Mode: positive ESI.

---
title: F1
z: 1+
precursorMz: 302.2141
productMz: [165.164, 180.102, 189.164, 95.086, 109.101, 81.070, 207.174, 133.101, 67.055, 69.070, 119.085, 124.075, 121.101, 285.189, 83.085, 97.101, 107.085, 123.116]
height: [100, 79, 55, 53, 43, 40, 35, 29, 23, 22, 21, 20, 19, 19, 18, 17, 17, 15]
annotation: ["C12H21+", null, "C14H21+", "C7H11+", "C8H13+", "C6H9+", "C14H23O+ loss of C2H9NOS", "C10H13+", "C5H7+", "C5H9+", "C9H11+", "C7H10NO+", "C9H13+", "C16H29O2S+ loss of NH3", "C6H11+", "C7H13+", "C8H11+", "C9H15+"]
ID: Ion formula probably C16H32NO2S+. This scan alone may not settle the call. Estimated probability 0.77. Elutes at 5.1 min.

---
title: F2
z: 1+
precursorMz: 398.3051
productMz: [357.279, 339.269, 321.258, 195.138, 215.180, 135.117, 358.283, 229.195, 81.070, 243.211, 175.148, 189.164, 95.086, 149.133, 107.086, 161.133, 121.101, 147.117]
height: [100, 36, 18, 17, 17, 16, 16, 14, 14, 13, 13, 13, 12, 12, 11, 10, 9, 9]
annotation: ["C24H37O2+ loss of C2H3N", "C24H35O+ loss of C2H5NO", "C24H33+ loss of C2H7NO2", "C12H19O2+", "C16H23+", "C10H15+", null, "C17H25+", "C6H9+", "C18H27+", "C13H19+", "C14H21+", "C7H11+", "C11H17+", "C8H11+", "C12H17+", "C9H13+", "C11H15+"]
ID: Ion formula probably C26H40NO2+. Estimated probability 0.65. Elutes at 5.7 min.
Possible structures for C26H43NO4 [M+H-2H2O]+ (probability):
  CC(=O)NC1CC2CC(O)CCC2(C)C2CCC3(C)C(C(C)CCC(=O)O)CCC3C12, p=0.10
  CC(=O)NC1CCC2(C)C(C1)CC(O)C1C2CCC2(C)C(C(C)CCC(=O)O)CCC12 (in silico), p=0.07
  not listed, p=0.83

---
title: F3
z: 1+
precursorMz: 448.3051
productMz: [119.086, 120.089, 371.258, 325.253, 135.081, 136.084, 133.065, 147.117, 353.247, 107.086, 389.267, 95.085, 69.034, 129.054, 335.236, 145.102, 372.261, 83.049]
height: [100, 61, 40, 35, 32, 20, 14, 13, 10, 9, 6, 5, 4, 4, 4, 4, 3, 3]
annotation: ["C9H11+", null, "C24H35O3+ loss of C2H7NO2", "C23H33O+", "C9H11O+", null, "C9H9O+", "C11H15+", "C24H33O2+ loss of C2H9NO3", "C8H11+", "C24H37O4+ loss of C2H5NO", "C7H11+", "C4H5O+", null, null, null, null, null]
ID: C26H42NO5+; most likely C26H38O5 as [M+NH4]+. No structure assigned. This scan alone may not settle the call. Estimated probability 0.80. Elutes at 5.5 min.

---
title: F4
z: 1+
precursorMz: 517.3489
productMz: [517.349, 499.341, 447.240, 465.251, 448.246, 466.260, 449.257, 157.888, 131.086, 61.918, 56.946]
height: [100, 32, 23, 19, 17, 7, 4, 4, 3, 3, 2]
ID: Ion formula C29H50NaO6+; adduct and structure open. This scan alone may not settle the call. Elutes at 5.5 min.

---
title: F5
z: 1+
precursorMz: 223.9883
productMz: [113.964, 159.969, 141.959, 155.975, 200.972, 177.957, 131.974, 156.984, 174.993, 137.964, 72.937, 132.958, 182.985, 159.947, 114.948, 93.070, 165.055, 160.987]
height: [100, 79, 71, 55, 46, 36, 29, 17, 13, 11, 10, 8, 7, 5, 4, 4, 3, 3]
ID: Reads as inorganic or metal-containing ion. Estimated probability 0.80. Elutes at 5.5 min.

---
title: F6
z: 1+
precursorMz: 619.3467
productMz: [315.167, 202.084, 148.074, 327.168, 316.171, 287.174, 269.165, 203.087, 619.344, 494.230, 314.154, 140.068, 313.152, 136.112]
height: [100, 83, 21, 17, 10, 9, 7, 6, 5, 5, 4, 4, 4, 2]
annotation: [null, "C10H13NNaO2+", "C7H11NNaO+", "C17H24N2NaO3+", null, "C17H23N2O2+", "C17H21N2O+", null, "C33H48N4NaO6+ (precursor)", null, "C22H20NO+", "C5H11NNaO2+", null, null]
ID: Likely Stercobilinogen, CCC1C(=O)NC(Cc2[nH]c(Cc3[nH]c(CC4NC(=O)C(C)C4CC)c(C)c3CCC(=O)O)c(CCC(=O)O)c2C)C1C (C33H48N4O6, [M+Na]+). Estimated probability 0.76. Elutes at 5.2 min.
Possible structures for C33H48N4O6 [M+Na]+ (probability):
  Stercobilinogen, CCC1C(=O)NC(Cc2[nH]c(Cc3[nH]c(CC4NC(=O)C(C)C4CC)c(C)c3CCC(=O)O)c(CCC(=O)O)c2C)C1C, p=0.76
  not listed, p=0.24

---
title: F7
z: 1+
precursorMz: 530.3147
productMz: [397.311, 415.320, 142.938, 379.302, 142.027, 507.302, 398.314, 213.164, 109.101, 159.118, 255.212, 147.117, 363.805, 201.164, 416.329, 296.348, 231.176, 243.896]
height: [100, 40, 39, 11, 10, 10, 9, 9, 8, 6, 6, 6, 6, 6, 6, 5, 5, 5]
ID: Ion formula probably C27H48NO7S+. Elutes at 5.6 min.

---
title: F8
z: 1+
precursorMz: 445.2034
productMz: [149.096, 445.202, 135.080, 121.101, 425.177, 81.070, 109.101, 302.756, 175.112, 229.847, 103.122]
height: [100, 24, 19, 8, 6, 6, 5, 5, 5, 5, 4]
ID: Tentative formulas, best first: C28H30ClN2O+, score 0.24; C16H33N2O12+, score 0.13. Small ions: 149.096 C10H13O+, 135.080 C9H11O+, 121.101 C9H13+, 81.070 C6H9+. Elutes at 5.8 min.

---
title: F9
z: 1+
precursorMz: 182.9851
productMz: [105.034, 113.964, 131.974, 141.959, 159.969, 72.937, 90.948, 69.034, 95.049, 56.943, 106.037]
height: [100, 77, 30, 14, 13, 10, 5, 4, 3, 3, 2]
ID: Reads as inorganic or metal-containing ion. Estimated probability 0.80. Elutes at 5.3 min.

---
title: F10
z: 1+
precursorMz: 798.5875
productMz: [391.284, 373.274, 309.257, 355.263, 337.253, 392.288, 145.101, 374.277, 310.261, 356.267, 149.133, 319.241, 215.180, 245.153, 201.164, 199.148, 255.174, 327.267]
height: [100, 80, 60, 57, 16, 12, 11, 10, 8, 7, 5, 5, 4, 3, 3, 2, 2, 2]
annotation: ["C24H39O4+", "C24H37O3+", "C23H33+", "C24H35O2+", "C24H33O+", null, "C11H13+", null, null, null, "C11H17+", "C24H31+", "C16H23+", null, null, null, null, null]
ID: Likely 12-Ketolithocholic acid, CC(CCC(=O)O)C1CCC2C3CCC4CC(O)CCC4(C)C3CC(=O)C12C or a close isomer (C24H38O4, [2M+NH4]+). Another ion of the same compound would help confirm this. Estimated probability 0.78. Elutes at 5.4 min.

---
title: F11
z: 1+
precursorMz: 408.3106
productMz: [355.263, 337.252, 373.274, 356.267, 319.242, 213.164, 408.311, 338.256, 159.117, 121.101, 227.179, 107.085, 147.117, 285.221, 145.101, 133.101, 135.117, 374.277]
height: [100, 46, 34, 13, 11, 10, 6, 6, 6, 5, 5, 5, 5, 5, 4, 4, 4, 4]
annotation: ["C24H35O2+ loss of 2 H2O + NH3", "C24H33O+ loss of H9NO3", "C24H37O3+ loss of H2O + NH3", null, "C24H31+ loss of H11NO4", "C16H21+", "C24H42NO4+ (precursor)", null, "C12H15+", "C9H13+", null, "C8H11+", "C11H15+", null, "C11H13+", "C10H13+", "C10H15+", null]
ID: Tentatively 7alpha-hydroxy-3-oxo-5beta-cholan-24-oate, CC(CCC(=O)O)C1CCC2C3C(O)CC4CC(=O)CCC4(C)C3CCC12C or a related isomer (C24H38O4, [M+NH4]+). Class: Steroids and steroid derivatives. Estimated probability 0.68. Elutes at 5.8 min.
Possible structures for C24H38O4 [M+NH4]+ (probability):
  Apocholic acid, CC(CCC(=O)O)C1CCC2=C3CCC4CC(O)CCC4(C)C3CC(O)C21C, p=0.30
  7alpha-hydroxy-3-oxo-5beta-cholan-24-oate, CC(CCC(=O)O)C1CCC2C3C(O)CC4CC(=O)CCC4(C)C3CCC12C, p=0.12
  not listed, p=0.58

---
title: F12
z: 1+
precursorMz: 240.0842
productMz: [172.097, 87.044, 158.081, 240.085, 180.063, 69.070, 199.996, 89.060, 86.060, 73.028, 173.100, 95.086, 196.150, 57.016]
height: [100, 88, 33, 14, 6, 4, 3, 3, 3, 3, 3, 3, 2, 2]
annotation: ["C8H14NO3+ loss of CHNaO2", "C4H7O2+", "C7H12NO3+ loss of C2H3NaO2", "C9H15NNaO5+ (precursor)", "C7H11NNaO3+ loss of C2H4O2", null, null, null, null, null, null, null, null, null]
ID: Ion formula probably C9H15NNaO5+. Another ion of the same compound would help confirm this. Estimated probability 0.87. Elutes at 5.6 min.

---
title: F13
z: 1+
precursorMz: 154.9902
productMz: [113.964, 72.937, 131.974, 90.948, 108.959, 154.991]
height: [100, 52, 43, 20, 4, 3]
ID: Reads as inorganic or metal-containing ion. Estimated probability 0.80. Elutes at 5.2 min.

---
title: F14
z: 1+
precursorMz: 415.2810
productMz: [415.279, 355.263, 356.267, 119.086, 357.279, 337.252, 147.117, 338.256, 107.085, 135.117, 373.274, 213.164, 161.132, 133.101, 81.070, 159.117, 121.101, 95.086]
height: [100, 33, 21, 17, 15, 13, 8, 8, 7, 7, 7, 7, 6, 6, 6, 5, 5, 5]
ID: Small ions: 161.132 C12H17+, 159.117 C12H15+, 147.117 C11H15+, 135.117 C10H15+, 133.101 C10H13+, 121.101 C9H13+, 119.086 C9H11+, 107.085 C8H11+, 95.086 C7H11+, 81.070 C6H9+. Elutes at 5.8 min.

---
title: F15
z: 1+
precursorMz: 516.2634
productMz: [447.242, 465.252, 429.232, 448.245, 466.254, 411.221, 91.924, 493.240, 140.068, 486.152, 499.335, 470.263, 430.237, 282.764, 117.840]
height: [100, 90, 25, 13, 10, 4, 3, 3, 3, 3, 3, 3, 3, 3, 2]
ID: Tentative formulas, best first: C25H42NO8S+, score 0.21. Elutes at 5.5 min.

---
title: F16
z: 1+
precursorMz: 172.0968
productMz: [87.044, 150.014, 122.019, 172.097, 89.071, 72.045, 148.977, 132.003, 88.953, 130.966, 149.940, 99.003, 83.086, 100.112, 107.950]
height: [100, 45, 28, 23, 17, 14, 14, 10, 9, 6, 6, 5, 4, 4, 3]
annotation: ["C4H7O2+ loss of C4H7NO", null, null, "C8H14NO3+ (precursor)", null, "C3H6NO+", null, null, null, null, null, null, "C6H11+ loss of C2H3NO3", null, null]
ID: Ion formula probably C8H14NO3+. Estimated probability 0.72. Elutes at 5.7 min.

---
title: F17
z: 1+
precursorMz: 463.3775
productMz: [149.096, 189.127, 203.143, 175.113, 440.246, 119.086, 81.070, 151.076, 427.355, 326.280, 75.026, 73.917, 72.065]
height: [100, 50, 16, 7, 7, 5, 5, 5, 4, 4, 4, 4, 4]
annotation: ["C10H13O+", "C13H17O+", "C14H19O+", "C12H15O+", null, "C9H11+", "C6H9+", "C9H11O2+", null, null, null, null, null]
ID: C29H51O4+; most likely C29H50O4 as [M+H]+. No structure assigned. Estimated probability 0.83. Elutes at 5.6 min.

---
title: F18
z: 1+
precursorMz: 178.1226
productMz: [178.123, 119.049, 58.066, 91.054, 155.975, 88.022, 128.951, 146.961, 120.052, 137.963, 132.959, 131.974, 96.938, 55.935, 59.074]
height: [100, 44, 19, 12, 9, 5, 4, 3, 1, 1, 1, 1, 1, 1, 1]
annotation: ["C11H16NO+ (precursor)", "C8H7O+ loss of C3H9N", "C3H8N+", "C7H7+ loss of C4H9NO", null, null, null, null, null, null, null, null, null, null, null]
ID: C11H16NO+; most likely C11H16NO as [M]+. No structure assigned. This scan alone may not settle the call. Estimated probability 0.82. Elutes at 5.3 min.
Possible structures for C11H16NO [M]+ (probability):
  (2-formylphenyl)methyl-trimethylazanium, C[N+](C)(C)Cc1ccccc1C=O, p=0.31
  trimethyl(phenacyl)azanium, C[N+](C)(C)CC(=O)c1ccccc1, p=0.12
  (3-formylphenyl)methyl-trimethylazanium, C[N+](C)(C)Cc1cccc(C=O)c1, p=0.11
  (4-formylphenyl)methyl-trimethylazanium, C[N+](C)(C)Cc1ccc(C=O)cc1, p=0.09
  not listed, p=0.37

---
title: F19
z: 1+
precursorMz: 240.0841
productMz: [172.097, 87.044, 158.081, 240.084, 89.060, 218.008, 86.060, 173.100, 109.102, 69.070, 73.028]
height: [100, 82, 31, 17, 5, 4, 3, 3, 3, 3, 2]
annotation: ["C8H14NO3+ loss of CHNaO2", "C4H7O2+", "C7H12NO3+ loss of C2H3NaO2", "C9H15NNaO5+ (precursor)", "C4H9O2+", null, null, null, null, null, null]
ID: Ion formula probably C9H15NNaO5+. Another ion of the same compound would help confirm this. Estimated probability 0.88. Elutes at 5.2 min.

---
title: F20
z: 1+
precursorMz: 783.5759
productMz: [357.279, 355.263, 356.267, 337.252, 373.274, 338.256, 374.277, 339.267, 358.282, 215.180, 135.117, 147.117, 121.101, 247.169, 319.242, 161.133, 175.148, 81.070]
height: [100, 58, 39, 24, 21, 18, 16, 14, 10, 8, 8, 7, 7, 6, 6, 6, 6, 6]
annotation: ["C24H37O2+", "C24H35O2+", null, "C24H33O+", "C24H37O3+", null, null, "C24H35O+", null, "C16H23+", "C10H15+", "C11H15+", "C9H13+", "C16H23O2+", "C24H31+", "C12H17+", "C13H19+", "C6H9+"]
ID: Ion formula probably C48H79O8+. Estimated probability 0.58. Elutes at 5.8 min.
Possible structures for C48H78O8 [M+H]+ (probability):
  CC(CCC(=O)O)C1CCC2C3C(O)CC4CC(OC(=O)CCC(C)C5CCC6C7C(O)CC8CC(O)CCC8(C)C7CC(O)C56C)CCC4(C)C3CCC12C, p=0.08
  CC(CCC(=O)OC1CCC2(C)C(C1)CC(O)C1C2CC(O)C2(C)C(C(C)CCC(=O)O)CCC12)C1CCC2C3CCC4CC(O)CCC4(C)C3CC(O)C12C, p=0.03
  not listed, p=0.89

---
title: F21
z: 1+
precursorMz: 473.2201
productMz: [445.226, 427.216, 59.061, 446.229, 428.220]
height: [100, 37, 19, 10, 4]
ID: Tentative formulas, best first: C25H34N2O5P+, score 0.28; C26H34ClN2O4+, score 0.23. Mass differences fit CO to 445.226, CH2O2 to 427.216. Small ions: 59.061 C2H7N2+. Elutes at 5.5 min.

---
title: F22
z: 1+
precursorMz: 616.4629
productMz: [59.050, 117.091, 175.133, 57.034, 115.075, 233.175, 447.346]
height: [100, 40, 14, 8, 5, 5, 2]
annotation: ["C3H7O+", "C6H13O2+", "C9H19O3+", "C3H5O+", "C6H11O2+", "C12H25O4+", null]
ID: Likely PPG (10), CC(O)COC(C)COC(C)COC(C)COC(C)COC(C)COC(C)COC(C)COC(C)COC(C)CO (C30H62O11, [M+NH4]+). Class: Organooxygen compounds. Estimated probability 0.81. Elutes at 5.2 min.
Possible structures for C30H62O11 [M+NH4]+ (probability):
  PPG (10), CC(O)COC(C)COC(C)COC(C)COC(C)COC(C)COC(C)COC(C)COC(C)COC(C)CO, p=0.81
  CC(O)COC(C)COC(C)COC(C)COC(C)COCC(C)OCC(C)OCC(C)OCC(C)OCC(C)O, p=0.06
  not listed, p=0.13

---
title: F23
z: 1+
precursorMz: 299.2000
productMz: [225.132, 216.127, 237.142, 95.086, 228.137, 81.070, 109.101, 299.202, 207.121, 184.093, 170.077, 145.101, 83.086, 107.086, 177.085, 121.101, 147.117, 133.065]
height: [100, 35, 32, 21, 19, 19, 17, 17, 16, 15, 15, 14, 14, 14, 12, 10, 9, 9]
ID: Ion formula probably C20H27O2+. This scan alone may not settle the call. Some main peaks are unassigned, so the spectrum may be mixed. Elutes at 5.3 min.

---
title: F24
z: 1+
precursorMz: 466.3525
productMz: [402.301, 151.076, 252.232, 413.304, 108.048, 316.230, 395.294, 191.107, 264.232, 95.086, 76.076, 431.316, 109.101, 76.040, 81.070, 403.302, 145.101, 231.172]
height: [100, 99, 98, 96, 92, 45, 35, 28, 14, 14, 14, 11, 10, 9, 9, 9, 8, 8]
annotation: ["C25H40NO3+ loss of C2H8O2", "C9H11O2+", "C16H30NO+", "C27H41O3+ loss of 2 H2O + NH3", null, null, "C27H39O2+ loss of H9NO3", "C12H15O2+", "C17H30NO+", "C7H11+", null, "C27H43O4+ loss of H2O + NH3", "C8H13+", null, "C6H9+", null, "C11H13+", null]
ID: Ion formula probably C27H48NO5+. Estimated probability 0.70. Elutes at 5.8 min.

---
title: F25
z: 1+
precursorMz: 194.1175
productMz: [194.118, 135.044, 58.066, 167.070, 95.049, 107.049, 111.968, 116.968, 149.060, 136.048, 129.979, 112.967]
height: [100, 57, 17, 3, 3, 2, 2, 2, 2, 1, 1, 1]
annotation: ["C11H16NO2+ (precursor)", "C8H7O2+ loss of C3H9N", "C3H8N+", null, "C6H7O+ loss of C5H9NO", "C7H7O+ loss of C4H9NO", null, null, null, null, null, null]
ID: Tentatively (4-carboxyphenyl)methyl-trimethylazanium, C[N+](C)(C)Cc1ccc(C(=O)O)cc1 (C11H16NO2, [M]+). Estimated probability 0.57. Elutes at 5.6 min.
Possible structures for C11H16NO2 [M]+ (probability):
  (4-carboxyphenyl)methyl-trimethylazanium, C[N+](C)(C)Cc1ccc(C(=O)O)cc1, p=0.57
  (3-carboxyphenyl)methyl-trimethylazanium, C[N+](C)(C)Cc1cccc(C(=O)O)c1, p=0.06
  not listed, p=0.37

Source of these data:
Source: Mus musculus
MS platform: Q Exactive
Study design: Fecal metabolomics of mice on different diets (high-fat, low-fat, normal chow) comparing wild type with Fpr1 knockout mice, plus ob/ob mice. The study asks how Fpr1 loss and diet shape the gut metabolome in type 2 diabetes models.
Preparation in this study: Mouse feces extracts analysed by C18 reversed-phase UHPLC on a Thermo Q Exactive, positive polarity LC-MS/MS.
Medium: low-fat diet
Genotype: wild type
Material: feces
Data set: SEED - Fpr1
Accession: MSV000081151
